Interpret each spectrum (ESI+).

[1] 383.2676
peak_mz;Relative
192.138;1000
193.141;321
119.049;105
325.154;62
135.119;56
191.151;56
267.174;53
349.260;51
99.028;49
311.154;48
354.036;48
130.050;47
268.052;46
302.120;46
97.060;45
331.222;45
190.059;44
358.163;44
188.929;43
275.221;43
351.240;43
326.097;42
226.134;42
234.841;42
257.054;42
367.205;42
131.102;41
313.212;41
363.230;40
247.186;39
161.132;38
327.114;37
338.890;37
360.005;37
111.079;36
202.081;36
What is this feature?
Best ion formula, uncertain: C24H35N2O2+. A better scan would help confirm this. Estimated probability 0.84. Retention 262 s.

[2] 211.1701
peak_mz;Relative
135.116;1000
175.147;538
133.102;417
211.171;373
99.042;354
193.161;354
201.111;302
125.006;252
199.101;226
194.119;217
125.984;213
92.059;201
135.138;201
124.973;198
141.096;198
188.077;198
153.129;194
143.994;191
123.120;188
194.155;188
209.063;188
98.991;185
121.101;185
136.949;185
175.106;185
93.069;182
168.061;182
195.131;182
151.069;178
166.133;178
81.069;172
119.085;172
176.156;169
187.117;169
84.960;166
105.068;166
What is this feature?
The ion is C13H23O2+. Some main peaks are unassigned, so the spectrum may be mixed. Retention 240 s.

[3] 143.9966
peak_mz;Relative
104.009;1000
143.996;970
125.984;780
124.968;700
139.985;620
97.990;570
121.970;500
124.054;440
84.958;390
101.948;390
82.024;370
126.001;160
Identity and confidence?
Reads as inorganic or metal-containing ion. A better scan would help confirm this. Estimated probability 0.57. Retention 246 s.

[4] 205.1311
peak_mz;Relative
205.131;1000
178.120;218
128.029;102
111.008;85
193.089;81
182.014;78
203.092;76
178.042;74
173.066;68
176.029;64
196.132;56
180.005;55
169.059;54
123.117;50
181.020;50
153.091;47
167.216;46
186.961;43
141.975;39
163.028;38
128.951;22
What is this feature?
Mass differences fit HCN to 178.120. The ion is C10H18N2NaO+. This ion alone may not settle the call. Retention 203 s.

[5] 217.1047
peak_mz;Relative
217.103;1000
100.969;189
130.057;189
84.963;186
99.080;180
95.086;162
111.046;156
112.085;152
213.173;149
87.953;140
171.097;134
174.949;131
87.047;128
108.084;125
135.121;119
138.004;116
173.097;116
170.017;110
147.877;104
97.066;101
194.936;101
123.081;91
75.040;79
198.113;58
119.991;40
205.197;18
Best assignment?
Formula: undetermined. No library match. Retention 250 s.

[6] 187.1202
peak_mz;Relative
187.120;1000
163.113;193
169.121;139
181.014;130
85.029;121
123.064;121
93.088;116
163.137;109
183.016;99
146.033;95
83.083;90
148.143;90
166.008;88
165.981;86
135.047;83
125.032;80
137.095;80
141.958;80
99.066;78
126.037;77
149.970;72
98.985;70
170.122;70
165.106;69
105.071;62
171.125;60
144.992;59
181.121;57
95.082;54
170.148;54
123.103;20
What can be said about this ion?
Best ion formula, uncertain: C10H16N2Na+. This ion alone may not settle the call. Retention 265 s.

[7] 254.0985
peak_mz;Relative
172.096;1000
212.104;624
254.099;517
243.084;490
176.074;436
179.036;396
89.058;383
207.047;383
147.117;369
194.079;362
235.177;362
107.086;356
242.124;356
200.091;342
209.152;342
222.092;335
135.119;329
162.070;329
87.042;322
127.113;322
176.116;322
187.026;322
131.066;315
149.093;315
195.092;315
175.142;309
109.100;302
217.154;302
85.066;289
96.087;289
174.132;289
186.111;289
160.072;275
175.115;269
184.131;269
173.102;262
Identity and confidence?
Best ion formula, uncertain: C10H17NNaO5+. This ion alone may not settle the call. Retention 236 s.

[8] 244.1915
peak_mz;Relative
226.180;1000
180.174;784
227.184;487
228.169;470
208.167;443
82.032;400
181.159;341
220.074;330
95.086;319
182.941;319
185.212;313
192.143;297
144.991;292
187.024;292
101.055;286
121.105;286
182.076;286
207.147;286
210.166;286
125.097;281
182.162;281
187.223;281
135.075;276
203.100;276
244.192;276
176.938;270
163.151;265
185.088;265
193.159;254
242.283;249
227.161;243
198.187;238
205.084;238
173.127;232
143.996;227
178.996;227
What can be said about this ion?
Mass differences fit H2O to 226.180, CH2O2 to 198.187, CH2O2 + H2O to 180.174. C13H26NO3+; most likely C13H25NO3 as [M+H]+. No structure assigned. Some main peaks are unassigned, so the spectrum may be mixed. Retention 252 s.

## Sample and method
Organism or sample type: Homo sapiens
Acquired on: maXis
Preparation in this study: Skin swabs extracted; C18 reversed-phase LC-MS/MS, positive mode, maXis qTOF.
This injection: method: C18 reversed-phase, positive mode, maXis; material: skin swab
Dataset: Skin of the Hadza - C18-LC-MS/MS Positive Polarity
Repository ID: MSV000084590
